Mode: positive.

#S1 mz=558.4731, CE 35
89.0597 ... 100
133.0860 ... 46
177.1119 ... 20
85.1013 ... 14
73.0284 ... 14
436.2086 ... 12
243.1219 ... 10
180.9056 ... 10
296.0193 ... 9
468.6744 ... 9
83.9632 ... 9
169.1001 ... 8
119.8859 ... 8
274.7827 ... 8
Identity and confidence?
Ion formula probably C32H64NO6+. The spectrum may be mixed. Retention time: 398 s.
Peaks:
m/z 73.0284 C3H5O2+
m/z 85.1013 C6H13+
m/z 243.1219 C12H19O5+

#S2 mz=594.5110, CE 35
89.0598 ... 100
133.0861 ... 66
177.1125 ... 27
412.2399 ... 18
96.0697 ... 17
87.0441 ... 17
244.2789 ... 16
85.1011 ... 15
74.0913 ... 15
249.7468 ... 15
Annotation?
Ion C36H68NO5+, likely [M+NH4]+ of C36H64O5; structure open. A better scan would help confirm this. The spectrum may be mixed. Retention time: 404 s.
Peaks:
m/z 85.1011 C6H13+
m/z 87.0441 C4H7O2+

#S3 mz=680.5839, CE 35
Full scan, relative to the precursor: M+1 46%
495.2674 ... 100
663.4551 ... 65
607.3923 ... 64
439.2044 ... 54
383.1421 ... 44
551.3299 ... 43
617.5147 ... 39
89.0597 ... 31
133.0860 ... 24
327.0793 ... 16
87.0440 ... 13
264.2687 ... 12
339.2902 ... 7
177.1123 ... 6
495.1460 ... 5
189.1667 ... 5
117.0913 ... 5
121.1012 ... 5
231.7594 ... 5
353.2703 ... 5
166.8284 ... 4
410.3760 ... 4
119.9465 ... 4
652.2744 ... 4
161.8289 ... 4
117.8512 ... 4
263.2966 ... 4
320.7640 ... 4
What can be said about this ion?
Ion formula probably C41H78NO6+. Much of the strong signal is not assigned to this ion. Retention time: 401 s.

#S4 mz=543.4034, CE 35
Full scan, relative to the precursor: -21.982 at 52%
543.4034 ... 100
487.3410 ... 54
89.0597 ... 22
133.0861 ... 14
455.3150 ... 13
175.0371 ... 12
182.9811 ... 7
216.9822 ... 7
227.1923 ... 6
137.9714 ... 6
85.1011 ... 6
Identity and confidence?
Precursor loses C4H8 to 487.3410. Fragments with one fitting formula: 89.0597 C4H9O2+, 85.1011 C6H13+. Possible markers: 89.0597 (polyethylene glycol unit). Retention time: 402 s.

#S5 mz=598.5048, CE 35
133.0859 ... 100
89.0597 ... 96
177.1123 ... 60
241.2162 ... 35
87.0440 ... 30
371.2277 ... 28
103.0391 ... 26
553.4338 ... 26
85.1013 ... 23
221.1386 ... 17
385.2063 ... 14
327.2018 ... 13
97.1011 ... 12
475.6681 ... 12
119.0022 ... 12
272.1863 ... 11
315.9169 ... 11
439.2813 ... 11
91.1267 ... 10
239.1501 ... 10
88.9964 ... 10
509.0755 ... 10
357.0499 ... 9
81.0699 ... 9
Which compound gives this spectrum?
Fragments with one fitting formula: 103.0391 C4H7O3+, 97.1011 C7H13+, 89.0597 C4H9O2+, 87.0440 C4H7O2+, 85.1013 C6H13+, 81.0699 C6H9+. Possible markers: 89.0597 (polyethylene glycol unit). The spectrum may be mixed. Retention time: 396 s.

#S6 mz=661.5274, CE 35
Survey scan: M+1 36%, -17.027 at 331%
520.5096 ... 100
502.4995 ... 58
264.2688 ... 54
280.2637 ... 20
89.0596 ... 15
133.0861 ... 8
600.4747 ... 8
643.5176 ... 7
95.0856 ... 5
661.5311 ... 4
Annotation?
Likely the lipid PE-Cer 34:1;O2 (C36H73N2O6P, [M+H]+). Retention time: 396 s.
Peaks:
m/z 95.0856 C7H11+
m/z 264.2688 C18H34N+
m/z 280.2637 C18H34NO+
m/z 502.4995 C34H64NO+
m/z 520.5096 C34H66NO2+
m/z 600.4747 C34H67NO5P+ (C2H7NO lost)
m/z 643.5176 C36H72N2O5P+ (H2O lost)
m/z 661.5311 C36H74N2O6P+ (precursor)

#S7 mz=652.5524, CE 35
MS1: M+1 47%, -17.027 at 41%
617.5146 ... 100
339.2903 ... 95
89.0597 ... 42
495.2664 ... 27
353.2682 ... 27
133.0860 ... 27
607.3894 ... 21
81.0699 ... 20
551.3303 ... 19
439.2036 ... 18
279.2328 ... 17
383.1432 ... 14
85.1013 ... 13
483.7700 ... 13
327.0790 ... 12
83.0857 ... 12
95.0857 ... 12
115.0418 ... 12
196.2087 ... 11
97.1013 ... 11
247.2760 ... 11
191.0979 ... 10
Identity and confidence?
Ion formula probably C39H74NO6+. Retention time: 401 s.
Peaks:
m/z 81.0699 C6H9+
m/z 83.0857 C6H11+
m/z 85.1013 C6H13+
m/z 95.0857 C7H11+
m/z 97.1013 C7H13+
m/z 279.2328 C18H31O2+
m/z 339.2903 C21H39O3+
m/z 353.2682 C21H37O4+
m/z 617.5146 C39H69O5+ (H2O + NH3 lost)

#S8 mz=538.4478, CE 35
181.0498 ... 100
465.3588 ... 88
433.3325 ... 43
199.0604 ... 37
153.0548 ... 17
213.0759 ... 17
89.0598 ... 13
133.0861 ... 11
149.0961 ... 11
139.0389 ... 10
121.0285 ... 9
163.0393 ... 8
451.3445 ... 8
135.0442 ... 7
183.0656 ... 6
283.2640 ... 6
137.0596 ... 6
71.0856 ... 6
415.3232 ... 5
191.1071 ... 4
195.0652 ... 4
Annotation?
Ion formula probably C32H60NO5+. The spectrum may be mixed. Retention time: 402 s.
Peaks:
m/z 71.0856 C5H11+
m/z 121.0285 C7H5O2+
m/z 135.0442 C8H7O2+
m/z 137.0596 C8H9O2+
m/z 139.0389 C7H7O3+
m/z 149.0961 C10H13O+
m/z 153.0548 C8H9O3+
m/z 163.0393 C9H7O3+
m/z 181.0498 C9H9O4+
m/z 183.0656 C9H11O4+
m/z 191.1071 C12H15O2+
m/z 195.0652 C10H11O4+
m/z 199.0604 C9H11O5+
m/z 213.0759 C10H13O5+
m/z 283.2640 C18H35O2+
m/z 465.3588 C28H49O5+ (C4H11N lost)

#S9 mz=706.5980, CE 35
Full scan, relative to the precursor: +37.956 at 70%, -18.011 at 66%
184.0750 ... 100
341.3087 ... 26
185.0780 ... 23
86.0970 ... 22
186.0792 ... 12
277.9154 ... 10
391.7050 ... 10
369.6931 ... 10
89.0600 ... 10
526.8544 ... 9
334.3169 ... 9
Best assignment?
Likely the lipid SM 34:0;O2 (C39H81N2O6P, [M+H]+). What was isolated is the M+1 isotope of that ion. Retention time: 401 s.

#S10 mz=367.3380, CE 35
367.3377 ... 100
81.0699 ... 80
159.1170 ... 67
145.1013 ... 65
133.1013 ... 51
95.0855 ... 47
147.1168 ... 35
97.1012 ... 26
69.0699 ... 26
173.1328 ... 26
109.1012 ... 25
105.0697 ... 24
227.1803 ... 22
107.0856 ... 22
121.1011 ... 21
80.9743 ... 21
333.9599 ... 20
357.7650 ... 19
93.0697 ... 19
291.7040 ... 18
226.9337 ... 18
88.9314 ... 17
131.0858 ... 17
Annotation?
Ion formula probably C27H43+. A better scan would help confirm this. The spectrum may be mixed. Retention time: 399 s.
Peaks:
m/z 69.0699 C5H9+
m/z 81.0699 C6H9+
m/z 93.0697 C7H9+
m/z 95.0855 C7H11+
m/z 97.1012 C7H13+
m/z 105.0697 C8H9+
m/z 107.0856 C8H11+
m/z 109.1012 C8H13+
m/z 121.1011 C9H13+
m/z 131.0858 C10H11+
m/z 145.1013 C11H13+
m/z 147.1168 C11H15+
m/z 159.1170 C12H15+
m/z 173.1328 C13H17+
m/z 227.1803 C17H23+
m/z 367.3377 C27H43+ (precursor)
Ranked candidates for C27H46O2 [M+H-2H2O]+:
4beta-hydroxy-cholesterol (LMST01010014), CC(C)CCCC(C)C1CCC2C3CC=C4C(O)C(O)CCC4(C)C3CCC12C, p=0.10
22R-hydroxycholesterol (LMST01010086), CC(C)CCC(O)C(C)C1CCC2C3CC=C4CC(O)CCC4(C)C3CCC12C, p=0.05
25-Hydroxycholesterol, CC(CCCC(C)(C)O)C1CCC2C3CC=C4CC(O)CCC4(C)C3CCC12C, p=0.03
other, p=0.82

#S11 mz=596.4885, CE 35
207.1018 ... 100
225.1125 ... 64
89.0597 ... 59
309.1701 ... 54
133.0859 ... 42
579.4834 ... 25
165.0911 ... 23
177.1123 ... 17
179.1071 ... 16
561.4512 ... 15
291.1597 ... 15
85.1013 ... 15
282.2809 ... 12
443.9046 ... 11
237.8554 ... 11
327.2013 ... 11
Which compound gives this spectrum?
Ion formula probably C35H66NO6+. The call may need more than this one scan. The spectrum may be mixed. Retention time: 400 s.
Peaks:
m/z 85.1013 C6H13+
m/z 165.0911 C10H13O2+
m/z 179.1071 C11H15O2+
m/z 207.1018 C12H15O3+
m/z 225.1125 C12H17O4+
m/z 291.1597 C17H23O4+
m/z 309.1701 C17H25O5+
m/z 561.4512 C35H61O5+ (H2O + NH3 lost)

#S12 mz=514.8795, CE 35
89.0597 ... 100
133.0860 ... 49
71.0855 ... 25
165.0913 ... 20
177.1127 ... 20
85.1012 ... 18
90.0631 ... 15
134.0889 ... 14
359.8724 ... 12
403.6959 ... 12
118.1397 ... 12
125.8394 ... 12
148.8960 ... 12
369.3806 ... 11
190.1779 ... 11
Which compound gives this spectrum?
Fragments with one fitting formula: 165.0913 C10H13O2+, 89.0597 C4H9O2+, 85.1012 C6H13+, 71.0855 C5H11+. Possible markers: 89.0597 (polyethylene glycol unit). The spectrum may be mixed. Retention time: 397 s.

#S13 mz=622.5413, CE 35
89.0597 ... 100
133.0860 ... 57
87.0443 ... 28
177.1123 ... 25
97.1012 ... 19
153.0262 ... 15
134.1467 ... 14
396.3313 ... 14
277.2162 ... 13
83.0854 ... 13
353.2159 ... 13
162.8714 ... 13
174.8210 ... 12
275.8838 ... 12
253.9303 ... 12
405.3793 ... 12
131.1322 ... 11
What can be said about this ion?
Fragments with one fitting formula: 97.1012 C7H13+, 89.0597 C4H9O2+, 87.0443 C4H7O2+, 83.0854 C6H11+. Possible markers: 89.0597 (polyethylene glycol unit). The spectrum may be mixed. Retention time: 404 s.

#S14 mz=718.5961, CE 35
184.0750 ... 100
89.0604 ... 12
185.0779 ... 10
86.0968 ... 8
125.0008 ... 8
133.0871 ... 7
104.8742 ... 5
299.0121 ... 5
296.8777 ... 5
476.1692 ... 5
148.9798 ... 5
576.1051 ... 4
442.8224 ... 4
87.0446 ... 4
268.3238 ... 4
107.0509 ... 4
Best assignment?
Likely the lipid SM 35:1;O2 (C40H81N2O6P, [M+H]+). What was isolated is the M+1 isotope of that ion. Retention time: 402 s.

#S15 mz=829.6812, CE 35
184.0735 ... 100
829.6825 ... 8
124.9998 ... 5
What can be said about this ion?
Ion formula probably C47H94N2O7P+. Retention time: 398 s.
Peaks:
m/z 124.9998 C2H6O4P+
m/z 184.0735 C5H15NO4P+
m/z 829.6825 C47H94N2O7P+ (precursor)

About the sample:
Source: Homo sapiens
MS platform: Obitrap ID-X Tribrid
Study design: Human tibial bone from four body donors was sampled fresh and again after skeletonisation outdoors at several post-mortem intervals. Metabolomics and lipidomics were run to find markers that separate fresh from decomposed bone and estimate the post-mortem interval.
Sample: method: reversed-phase C18, positive ESI, lipidomics; clinical group: deceased body donor; material: tibial bone; time: 2-10 days (fresh, pre-placement); decomposition stage: Fresh
Data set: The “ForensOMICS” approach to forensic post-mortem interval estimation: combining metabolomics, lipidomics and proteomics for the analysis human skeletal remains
